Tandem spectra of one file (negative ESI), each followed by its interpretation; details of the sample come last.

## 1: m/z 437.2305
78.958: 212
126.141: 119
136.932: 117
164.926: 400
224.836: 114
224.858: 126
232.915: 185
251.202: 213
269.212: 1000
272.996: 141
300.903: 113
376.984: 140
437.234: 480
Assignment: Tentative composition C20H38O8P-. This scan alone may not settle the call. Estimated probability 0.70. The spectrum may be mixed. Eluted at 7.8 min. CE 40.
Peak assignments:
78.958: O3P-
251.202: C16H27O2- (C4H11O6P lost)
269.212: C16H29O3- (C4H9O5P lost)

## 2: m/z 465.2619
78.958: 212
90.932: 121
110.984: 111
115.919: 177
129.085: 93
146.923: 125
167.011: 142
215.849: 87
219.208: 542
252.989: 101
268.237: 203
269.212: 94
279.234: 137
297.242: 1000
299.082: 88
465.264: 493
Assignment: Formula candidates: C22H42O8P- 0.67. If right, neutral C22H43O8P, [M-H]-. Under C22H42O8P-: fragments: 297.242 C18H33O3-, 279.234 C18H31O2-, 269.212 C16H29O3-, 219.208 C16H27-, 110.984 CH4O4P-, 78.958 O3P-. The spectrum may be mixed. Eluted at 7.8 min. CE 40.

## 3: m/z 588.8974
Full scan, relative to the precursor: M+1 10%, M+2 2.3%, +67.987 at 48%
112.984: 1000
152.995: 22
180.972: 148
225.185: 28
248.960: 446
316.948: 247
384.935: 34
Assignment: Reads as inorganic or metal-containing ion. Estimated probability 0.80. Eluted at 7.8 min. CE 40.

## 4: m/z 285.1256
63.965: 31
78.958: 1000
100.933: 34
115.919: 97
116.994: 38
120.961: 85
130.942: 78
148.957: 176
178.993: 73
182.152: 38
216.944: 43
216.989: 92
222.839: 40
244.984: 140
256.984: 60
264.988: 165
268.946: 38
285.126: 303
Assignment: Tentative composition C12H26ClO3S-. Another ion of the same compound would help confirm this. Estimated probability 0.69. The spectrum may be mixed. Eluted at 7.8 min. CE 40.
Peak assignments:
78.958: CClO2-
285.126: C12H26ClO3S- (precursor)

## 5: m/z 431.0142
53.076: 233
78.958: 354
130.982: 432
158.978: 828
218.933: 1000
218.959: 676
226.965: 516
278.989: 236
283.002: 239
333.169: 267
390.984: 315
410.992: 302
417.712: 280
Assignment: Reads as inorganic or metal-containing ion. Estimated probability 0.65. The spectrum may be mixed. Eluted at 7.8 min. CE 40.

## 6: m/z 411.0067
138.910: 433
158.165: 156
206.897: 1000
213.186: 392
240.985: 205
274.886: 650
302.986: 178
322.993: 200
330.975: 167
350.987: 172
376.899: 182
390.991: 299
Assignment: Reads as inorganic or metal-containing ion. Estimated probability 0.80. The spectrum may be mixed. Eluted at 7.8 min. CE 40.

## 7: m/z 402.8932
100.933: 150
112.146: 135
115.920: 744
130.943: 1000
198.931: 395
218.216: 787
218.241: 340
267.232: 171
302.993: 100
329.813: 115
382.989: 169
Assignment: Reads as inorganic or metal-containing ion. Estimated probability 0.80. The spectrum may be mixed. Eluted at 7.8 min. CE 40.

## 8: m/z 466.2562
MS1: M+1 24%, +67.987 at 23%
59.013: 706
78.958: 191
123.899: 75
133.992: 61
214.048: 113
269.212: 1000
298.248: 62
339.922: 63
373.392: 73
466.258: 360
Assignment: A weak lead: PE 16:0, C21H42NO8P, [M-H]-. Estimated probability 0.93. Eluted at 7.8 min. CE 40.
Peak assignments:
59.013: C2H3O2-
78.958: O3P-
269.212: C16H29O3- (C5H12NO5P lost)
466.258: C21H41NO8P- (precursor)

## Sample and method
Organism: Edwardsiella tarda
Mass spectrometer: Agilent 6470A
Medium: M9 minimal medium
Strain: ATCC 15947
Treatment: exogenous L-arginine
Time: 5 h
Material: Bacterial cells
This injection: sample source: Wild-type
Data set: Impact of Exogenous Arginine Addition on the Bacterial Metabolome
